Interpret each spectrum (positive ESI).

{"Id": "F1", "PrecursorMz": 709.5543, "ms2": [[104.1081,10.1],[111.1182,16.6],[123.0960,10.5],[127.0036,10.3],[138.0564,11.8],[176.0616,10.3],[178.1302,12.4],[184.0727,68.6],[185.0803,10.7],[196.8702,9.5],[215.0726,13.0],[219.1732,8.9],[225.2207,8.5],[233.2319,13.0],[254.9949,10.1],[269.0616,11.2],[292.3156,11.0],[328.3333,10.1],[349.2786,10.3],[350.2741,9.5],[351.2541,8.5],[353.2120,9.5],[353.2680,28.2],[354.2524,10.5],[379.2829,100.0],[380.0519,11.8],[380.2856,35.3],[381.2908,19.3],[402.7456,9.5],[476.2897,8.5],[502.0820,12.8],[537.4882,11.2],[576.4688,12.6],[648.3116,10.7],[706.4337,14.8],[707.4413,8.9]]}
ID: Small ions: 127.0036 C5H3O4+, 111.1182 C8H15+, 104.1081 C5H14NO+. Retention 8.6 min.

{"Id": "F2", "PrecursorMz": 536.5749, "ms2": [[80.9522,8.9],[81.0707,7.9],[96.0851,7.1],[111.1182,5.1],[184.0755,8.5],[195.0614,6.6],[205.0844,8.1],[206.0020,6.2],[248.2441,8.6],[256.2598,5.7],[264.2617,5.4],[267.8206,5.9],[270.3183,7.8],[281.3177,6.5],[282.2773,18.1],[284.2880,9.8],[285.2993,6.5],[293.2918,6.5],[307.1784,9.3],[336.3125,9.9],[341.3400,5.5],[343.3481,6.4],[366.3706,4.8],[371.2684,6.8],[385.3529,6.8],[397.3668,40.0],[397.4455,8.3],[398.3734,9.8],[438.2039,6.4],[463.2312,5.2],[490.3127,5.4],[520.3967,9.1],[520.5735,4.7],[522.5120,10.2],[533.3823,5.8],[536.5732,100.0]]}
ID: Small ions: 111.1182 C8H15+, 81.0707 C6H9+. Retention 8.7 min.

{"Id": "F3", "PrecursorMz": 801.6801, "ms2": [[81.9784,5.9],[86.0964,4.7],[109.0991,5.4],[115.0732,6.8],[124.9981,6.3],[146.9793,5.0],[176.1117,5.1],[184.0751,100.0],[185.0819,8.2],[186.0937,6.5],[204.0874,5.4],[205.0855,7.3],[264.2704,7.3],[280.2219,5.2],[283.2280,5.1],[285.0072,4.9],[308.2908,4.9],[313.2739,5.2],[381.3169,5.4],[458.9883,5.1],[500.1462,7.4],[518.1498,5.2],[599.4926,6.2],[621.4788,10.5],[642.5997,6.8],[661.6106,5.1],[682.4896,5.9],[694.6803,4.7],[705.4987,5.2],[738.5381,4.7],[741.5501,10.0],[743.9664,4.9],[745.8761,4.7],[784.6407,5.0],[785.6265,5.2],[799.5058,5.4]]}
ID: Ion formula probably C46H94N2O6P+. (p = 0.57). Retention 9.2 min.
Peaks: 599.4926 C34H68N2O4P+ | 381.3169 C27H41O+ | 313.2739 C19H37O3+ | 264.2704 C18H34N+ | 205.0855 C12H13O3+ | 184.0751 C12H10NO+ | 124.9981 C4HN2O3+ | 86.0964 C5H12N+

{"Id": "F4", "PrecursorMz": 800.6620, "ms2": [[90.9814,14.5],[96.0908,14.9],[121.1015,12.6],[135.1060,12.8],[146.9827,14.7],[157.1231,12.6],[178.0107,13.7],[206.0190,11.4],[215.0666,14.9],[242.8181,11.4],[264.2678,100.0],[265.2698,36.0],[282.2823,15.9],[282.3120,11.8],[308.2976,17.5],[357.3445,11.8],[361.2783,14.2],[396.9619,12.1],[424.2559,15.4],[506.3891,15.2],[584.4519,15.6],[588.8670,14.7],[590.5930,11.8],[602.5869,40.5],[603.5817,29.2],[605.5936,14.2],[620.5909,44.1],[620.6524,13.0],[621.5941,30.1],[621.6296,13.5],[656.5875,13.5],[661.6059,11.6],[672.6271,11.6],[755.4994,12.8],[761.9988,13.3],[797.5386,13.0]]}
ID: Likely the lipid HexCer 40:1;O3 (C46H89NO9, [M+H]+). (p = 0.83). Retention 12.1 min.
Peaks: 672.6271 C44H82NO3+ | 656.5875 C39H78NO6+ | 621.6296 C45H81+ | 621.5941 C44H77O+ | 603.5817 C44H75+ | 602.5869 C40H76NO2+ | 584.4519 C33H62NO7+ | 424.2559 C19H38NO9+ | 264.2678 C18H34N+ | 157.1231 C9H17O2+ | 121.1015 C9H13+

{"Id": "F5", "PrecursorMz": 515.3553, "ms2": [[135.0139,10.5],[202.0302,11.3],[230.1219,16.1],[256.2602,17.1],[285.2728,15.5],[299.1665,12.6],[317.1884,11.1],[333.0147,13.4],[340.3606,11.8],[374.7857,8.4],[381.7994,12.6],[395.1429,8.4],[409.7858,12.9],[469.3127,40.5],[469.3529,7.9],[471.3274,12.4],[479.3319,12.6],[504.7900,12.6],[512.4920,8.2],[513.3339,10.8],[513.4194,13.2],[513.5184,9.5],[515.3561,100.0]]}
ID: Losses from the precursor: 2 H2O to 479.3319, C2H6O to 469.3127. Retention 13.0 min.

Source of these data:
Study organism: Homo sapiens
Mass spectrometer: maXis
Preparation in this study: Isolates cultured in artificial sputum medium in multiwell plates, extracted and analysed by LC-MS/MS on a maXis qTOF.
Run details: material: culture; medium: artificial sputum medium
Study: CF Strains ASM Media
